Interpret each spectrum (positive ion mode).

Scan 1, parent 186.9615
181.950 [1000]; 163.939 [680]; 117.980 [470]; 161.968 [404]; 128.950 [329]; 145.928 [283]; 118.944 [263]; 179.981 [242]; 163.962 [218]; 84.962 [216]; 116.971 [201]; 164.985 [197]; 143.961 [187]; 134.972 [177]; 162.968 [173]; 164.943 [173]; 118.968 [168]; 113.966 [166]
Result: Reads as inorganic or metal-containing ion. A better scan would help confirm this. (p = 0.77). tR 15.0 min.

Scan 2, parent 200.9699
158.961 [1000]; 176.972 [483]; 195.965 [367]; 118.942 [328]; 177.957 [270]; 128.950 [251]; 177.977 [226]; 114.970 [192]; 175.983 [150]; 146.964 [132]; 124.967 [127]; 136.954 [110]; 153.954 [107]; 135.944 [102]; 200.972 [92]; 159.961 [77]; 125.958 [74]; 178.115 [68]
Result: Reads as inorganic or metal-containing ion. (p = 0.80). tR 15.0 min.

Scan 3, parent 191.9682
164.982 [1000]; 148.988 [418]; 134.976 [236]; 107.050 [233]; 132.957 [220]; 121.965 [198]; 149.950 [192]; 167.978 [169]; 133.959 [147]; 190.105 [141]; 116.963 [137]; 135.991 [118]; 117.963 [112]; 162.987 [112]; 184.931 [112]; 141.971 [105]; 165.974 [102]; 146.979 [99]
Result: Reads as inorganic or metal-containing ion. A better scan would help confirm this. (p = 0.78). tR 15.0 min.

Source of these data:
Source: Mus musculus
Acquired on: maXis
Study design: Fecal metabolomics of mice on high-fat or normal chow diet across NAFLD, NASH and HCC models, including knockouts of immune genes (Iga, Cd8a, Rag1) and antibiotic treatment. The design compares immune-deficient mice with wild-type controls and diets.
Antibiotics: none
Treatment: high-fat diet
Strain: FVB
Method: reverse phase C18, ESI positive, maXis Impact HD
Extract: ethanol-water (9:1)
Time: 5 months
Genotype: Iga knockout
Material: feces
Health: FVB, NASH driven HCC, no IgA
Dataset: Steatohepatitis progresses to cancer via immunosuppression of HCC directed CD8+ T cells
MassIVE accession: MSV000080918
